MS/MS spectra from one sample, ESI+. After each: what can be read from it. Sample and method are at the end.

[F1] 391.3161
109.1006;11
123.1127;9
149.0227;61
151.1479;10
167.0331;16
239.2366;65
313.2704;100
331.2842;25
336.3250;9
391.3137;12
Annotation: Small ions: 151.1479 C11H19+, 109.1006 C8H13+. Retention time: 10.2 min.

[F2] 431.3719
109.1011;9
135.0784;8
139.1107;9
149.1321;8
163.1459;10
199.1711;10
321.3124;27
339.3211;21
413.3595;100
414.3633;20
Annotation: Tentative composition C25H51O5+. Retention time: 10.5 min.
Annotated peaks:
109.1011 C8H13+
139.1107 C9H15O+
413.3595 C25H49O4+

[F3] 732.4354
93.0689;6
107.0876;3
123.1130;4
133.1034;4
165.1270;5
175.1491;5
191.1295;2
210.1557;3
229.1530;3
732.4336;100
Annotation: Small ions: 165.1270 C11H17O+, 93.0689 C7H9+. Retention time: 10.4 min.

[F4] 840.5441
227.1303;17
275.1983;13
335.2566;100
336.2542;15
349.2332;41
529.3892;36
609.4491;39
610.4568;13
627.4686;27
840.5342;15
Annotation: No annotation. Retention time: 11.0 min.

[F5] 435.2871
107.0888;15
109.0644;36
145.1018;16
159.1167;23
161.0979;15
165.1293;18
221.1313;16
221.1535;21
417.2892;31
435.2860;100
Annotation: Tentative composition C29H39O3+. This scan alone may not settle the call. Retention time: 10.3 min.

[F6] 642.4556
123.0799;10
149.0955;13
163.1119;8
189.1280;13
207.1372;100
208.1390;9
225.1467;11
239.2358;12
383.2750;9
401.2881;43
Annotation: C35H64NO9+; most likely C35H60O9 as [M+NH4]+. No structure assigned. Retention time: 10.7 min.
Annotated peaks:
123.0799 C8H11O+
149.0955 C10H13O+
163.1119 C11H15O+
207.1372 C13H19O2+
225.1467 C13H21O3+
239.2358 C16H31O+
401.2881 C22H41O6+

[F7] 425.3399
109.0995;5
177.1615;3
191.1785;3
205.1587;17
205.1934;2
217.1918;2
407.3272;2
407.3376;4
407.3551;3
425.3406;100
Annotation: The ion is C29H45O2+. Retention time: 11.3 min.

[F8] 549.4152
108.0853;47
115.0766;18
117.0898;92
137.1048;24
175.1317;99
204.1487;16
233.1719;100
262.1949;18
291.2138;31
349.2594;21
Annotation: No annotation. Retention time: 10.8 min.

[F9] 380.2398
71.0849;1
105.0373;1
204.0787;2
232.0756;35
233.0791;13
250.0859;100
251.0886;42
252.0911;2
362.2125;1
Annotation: Likely Octocrylene, CCCCC(CC)COC(=O)C(C#N)=C(c1ccccc1)c1ccccc1 (C24H27NO2, [M+NH4]+). The selected precursor is its M+1 isotope peak. Retention time: 10.7 min.

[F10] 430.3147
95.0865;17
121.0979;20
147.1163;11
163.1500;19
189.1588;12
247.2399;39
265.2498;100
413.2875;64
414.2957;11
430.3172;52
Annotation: Tentative composition C23H44NO6+. Retention time: 11.0 min.

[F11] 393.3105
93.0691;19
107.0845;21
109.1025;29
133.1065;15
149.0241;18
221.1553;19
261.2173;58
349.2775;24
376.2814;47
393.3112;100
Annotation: Tentative composition C23H41N2O3+. Retention time: 11.1 min.

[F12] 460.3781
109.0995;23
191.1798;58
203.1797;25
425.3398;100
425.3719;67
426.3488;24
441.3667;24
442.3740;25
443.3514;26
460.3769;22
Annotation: Tentative composition C29H50NO3+. Retention time: 10.9 min.

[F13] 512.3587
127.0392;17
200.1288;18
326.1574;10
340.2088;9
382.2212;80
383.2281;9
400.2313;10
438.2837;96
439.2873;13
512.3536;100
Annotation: Small ions: 127.0392 C6H7O3+. Formula candidates: C28H50NO7+ 0.10. Retention time: 11.0 min.

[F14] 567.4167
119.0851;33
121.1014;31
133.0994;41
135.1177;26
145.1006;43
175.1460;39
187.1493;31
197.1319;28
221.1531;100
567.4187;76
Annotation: C40H55O2+; most likely C40H54O2 as [M+H]+. No structure assigned. This scan alone may not settle the call. Retention time: 11.1 min.
Annotated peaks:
119.0851 C9H11+
145.1006 C11H13+
197.1319 C15H17+
221.1531 C14H21O2+
567.4187 C40H55O2+ (precursor)

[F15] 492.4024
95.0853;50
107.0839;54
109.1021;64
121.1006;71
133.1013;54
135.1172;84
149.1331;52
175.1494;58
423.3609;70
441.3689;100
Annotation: Tentative composition C30H54NO4+. Retention time: 11.0 min.

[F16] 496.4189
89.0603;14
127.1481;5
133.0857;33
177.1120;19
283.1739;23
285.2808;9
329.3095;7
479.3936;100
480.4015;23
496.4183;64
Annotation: [M+NH4]+ of C26H54O7; a weak lead is 3,6,9,12,15,18-Hexaoxadotriacontan-1-ol, CCCCCCCCCCCCCCOCCOCCOCCOCCOCCOCCO or something close to it. Likely class: Organooxygen compounds. Retention time: 10.8 min.
Annotated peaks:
127.1481 C9H19+
283.1739 C12H27O7+
479.3936 C26H55O7+
496.4183 C26H58NO7+ (precursor)
Possible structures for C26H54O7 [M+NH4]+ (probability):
3,6,9,12,15,18-Hexaoxadotriacontan-1-ol, CCCCCCCCCCCCCCOCCOCCOCCOCCOCCOCCO (65%)
none of these (35%)

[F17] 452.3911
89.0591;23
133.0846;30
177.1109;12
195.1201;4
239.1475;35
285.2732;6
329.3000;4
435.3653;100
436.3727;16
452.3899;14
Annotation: [M+NH4]+ of C24H50O6; a weak lead is CCCCCCCCCCCCCCOCCOCCOCCOCCOCCO or something close to it. Retention time: 10.8 min.
Annotated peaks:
239.1475 C10H23O6+
435.3653 C24H51O6+
452.3899 C24H54NO6+ (precursor)
Possible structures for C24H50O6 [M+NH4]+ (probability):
CCCCCCCCCCCCCCOCCOCCOCCOCCOCCO (64%)
none of these (36%)

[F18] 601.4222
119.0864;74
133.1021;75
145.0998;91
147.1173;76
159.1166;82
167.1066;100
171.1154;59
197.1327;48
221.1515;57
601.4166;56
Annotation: Small ions: 171.1154 C13H15+, 167.1066 C10H15O2+, 159.1166 C12H15+. Retention time: 10.2 min.

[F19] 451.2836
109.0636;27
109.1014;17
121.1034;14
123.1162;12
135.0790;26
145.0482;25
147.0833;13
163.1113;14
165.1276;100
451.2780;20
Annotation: Tentative composition C29H39O4+. Retention time: 10.3 min.
Annotated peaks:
109.0636 C7H9O+
109.1014 C8H13+
135.0790 C9H11O+
145.0482 C6H9O4+
163.1113 C11H15O+
165.1276 C11H17O+
451.2780 C29H39O4+ (precursor)

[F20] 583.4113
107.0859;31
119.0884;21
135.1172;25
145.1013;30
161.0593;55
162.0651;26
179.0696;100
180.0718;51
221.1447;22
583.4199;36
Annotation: Small ions: 145.1013 C11H13+, 107.0859 C8H11+. Retention time: 10.3 min.

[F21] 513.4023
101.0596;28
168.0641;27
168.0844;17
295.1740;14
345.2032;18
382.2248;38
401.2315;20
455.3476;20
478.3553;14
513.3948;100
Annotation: Small ions: 101.0596 C5H9O2+. Retention time: 11.2 min.

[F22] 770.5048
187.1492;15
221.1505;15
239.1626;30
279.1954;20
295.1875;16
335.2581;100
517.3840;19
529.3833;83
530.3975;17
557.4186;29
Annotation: Tentative composition C41H72NO12+. Retention time: 10.8 min.
Annotated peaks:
239.1626 C14H23O3+
279.1954 C17H27O3+
335.2581 C21H35O3+
557.4186 C35H57O5+

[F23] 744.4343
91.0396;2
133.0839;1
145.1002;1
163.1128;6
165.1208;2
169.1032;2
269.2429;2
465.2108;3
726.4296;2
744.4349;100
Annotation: Small ions: 145.1002 C11H13+. Retention time: 10.6 min.

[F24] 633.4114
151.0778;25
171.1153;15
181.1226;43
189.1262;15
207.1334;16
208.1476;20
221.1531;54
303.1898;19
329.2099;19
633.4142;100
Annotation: Unknown. Retention time: 10.7 min.

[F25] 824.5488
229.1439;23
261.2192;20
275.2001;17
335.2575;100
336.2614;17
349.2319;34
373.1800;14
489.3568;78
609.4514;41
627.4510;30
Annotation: Tentative composition C45H78NO12+. Retention time: 10.9 min.
Annotated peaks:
261.2192 C18H29O+
275.2001 C18H27O2+
335.2575 C21H35O3+
373.1800 C25H25O3+
489.3568 C30H49O5+

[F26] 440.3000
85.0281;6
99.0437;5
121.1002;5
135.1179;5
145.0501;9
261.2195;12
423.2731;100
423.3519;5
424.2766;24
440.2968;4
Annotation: Tentative composition C24H42NO6+. Retention time: 10.2 min.
Annotated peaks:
85.0281 C4H5O2+
99.0437 C5H7O2+
261.2195 C18H29O+
423.2731 C24H39O6+
440.2968 C24H42NO6+ (precursor)

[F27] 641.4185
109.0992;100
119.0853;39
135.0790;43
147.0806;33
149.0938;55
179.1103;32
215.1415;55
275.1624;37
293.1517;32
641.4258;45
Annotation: The ion is C42H57O5+. This ion alone may not settle the call. Some main peaks are unassigned, so the spectrum may be mixed. Retention time: 11.2 min.

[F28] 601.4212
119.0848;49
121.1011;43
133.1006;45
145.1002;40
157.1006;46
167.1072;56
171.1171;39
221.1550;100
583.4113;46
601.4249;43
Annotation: Mass differences fit H2O to 583.4113. Small ions: 157.1006 C12H13+, 145.1002 C11H13+, 119.0848 C9H11+. Retention time: 11.1 min.

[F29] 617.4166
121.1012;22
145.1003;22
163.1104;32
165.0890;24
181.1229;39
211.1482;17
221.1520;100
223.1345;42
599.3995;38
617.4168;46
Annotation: Small ions: 145.1003 C11H13+. Retention time: 11.2 min.

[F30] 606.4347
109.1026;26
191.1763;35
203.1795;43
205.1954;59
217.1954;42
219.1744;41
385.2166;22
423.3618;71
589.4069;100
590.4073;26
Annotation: Tentative composition C35H60NO7+. Retention time: 11.2 min.
Annotated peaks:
203.1795 C15H23+
219.1744 C15H23O+
423.3618 C30H47O+
589.4069 C35H57O7+

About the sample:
Source given for the study: eudicotyledons
Acquired on: Maxis II q-TOF
Preparation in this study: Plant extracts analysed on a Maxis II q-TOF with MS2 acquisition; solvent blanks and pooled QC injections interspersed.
Study: Various plant parts
